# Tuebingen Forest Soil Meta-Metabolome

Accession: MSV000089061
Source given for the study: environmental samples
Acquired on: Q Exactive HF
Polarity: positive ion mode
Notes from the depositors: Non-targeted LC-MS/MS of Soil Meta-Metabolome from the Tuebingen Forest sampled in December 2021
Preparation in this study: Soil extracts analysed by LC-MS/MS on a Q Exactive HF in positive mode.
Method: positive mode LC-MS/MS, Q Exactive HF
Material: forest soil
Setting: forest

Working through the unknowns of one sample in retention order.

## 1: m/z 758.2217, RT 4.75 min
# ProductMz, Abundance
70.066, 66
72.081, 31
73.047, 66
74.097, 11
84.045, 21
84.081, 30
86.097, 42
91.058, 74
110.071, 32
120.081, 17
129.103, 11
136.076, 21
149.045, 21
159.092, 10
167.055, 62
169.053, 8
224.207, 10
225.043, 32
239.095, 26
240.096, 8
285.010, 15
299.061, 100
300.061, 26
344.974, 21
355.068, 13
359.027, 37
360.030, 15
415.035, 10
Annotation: Reads as siloxane background ion.

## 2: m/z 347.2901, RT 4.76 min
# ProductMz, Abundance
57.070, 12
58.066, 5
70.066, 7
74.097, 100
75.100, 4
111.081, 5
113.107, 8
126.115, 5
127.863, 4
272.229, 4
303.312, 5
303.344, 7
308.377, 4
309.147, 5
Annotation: Best ion formula, uncertain: C18H39N2O4+. This ion alone may not settle the call.

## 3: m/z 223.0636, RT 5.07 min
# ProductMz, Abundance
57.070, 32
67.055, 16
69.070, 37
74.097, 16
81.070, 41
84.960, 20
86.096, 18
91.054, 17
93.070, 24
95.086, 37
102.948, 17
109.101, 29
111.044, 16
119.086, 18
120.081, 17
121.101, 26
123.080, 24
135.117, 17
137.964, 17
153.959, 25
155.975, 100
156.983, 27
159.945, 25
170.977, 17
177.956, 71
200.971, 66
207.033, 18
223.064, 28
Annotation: By mass alone: 95.086 C7H11+, 93.070 C7H9+, 81.070 C6H9+, 69.070 C5H9+, 57.070 C4H9+.

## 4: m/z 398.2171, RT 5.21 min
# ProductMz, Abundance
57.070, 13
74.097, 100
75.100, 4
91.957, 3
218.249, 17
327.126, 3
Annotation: Best ion formula, uncertain: C20H32NO7+. A better scan would help confirm this.

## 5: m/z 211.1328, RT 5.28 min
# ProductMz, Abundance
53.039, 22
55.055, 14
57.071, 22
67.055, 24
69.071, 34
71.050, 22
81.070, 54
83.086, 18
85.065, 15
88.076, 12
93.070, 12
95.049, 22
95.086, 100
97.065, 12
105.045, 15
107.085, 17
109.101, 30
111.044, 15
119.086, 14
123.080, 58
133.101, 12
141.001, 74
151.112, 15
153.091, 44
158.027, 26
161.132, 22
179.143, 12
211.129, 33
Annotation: Neutral losses: C2H4O2 to 151.112. By mass alone: 123.080 C8H11O+, 109.101 C8H13+, 95.086 C7H11+, 81.070 C6H9+, 69.071 C5H9+.

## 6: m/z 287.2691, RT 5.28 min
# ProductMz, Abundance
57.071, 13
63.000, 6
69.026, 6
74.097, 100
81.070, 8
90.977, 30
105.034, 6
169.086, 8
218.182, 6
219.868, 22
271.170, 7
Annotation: Likely formula C16H34N2O2 ([M+H]+, ion C16H35N2O2+).

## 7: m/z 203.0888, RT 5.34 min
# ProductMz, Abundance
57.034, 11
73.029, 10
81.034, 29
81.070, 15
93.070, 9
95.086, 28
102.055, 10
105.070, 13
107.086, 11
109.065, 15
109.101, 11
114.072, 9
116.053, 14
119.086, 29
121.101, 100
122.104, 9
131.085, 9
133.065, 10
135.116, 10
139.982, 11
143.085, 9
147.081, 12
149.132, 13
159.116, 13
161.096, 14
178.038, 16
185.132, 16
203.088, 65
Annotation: By mass alone: 119.086 C9H11+, 105.070 C8H9+, 93.070 C7H9+.

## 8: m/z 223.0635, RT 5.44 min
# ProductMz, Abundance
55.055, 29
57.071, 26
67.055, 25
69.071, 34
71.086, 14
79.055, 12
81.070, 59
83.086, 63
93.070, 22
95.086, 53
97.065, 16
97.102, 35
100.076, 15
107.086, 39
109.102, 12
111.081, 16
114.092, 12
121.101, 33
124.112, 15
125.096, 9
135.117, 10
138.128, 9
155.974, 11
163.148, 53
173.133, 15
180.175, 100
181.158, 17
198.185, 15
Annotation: By mass alone: 107.086 C8H11+, 97.102 C7H13+, 95.086 C7H11+, 83.086 C6H11+, 81.070 C6H9+.
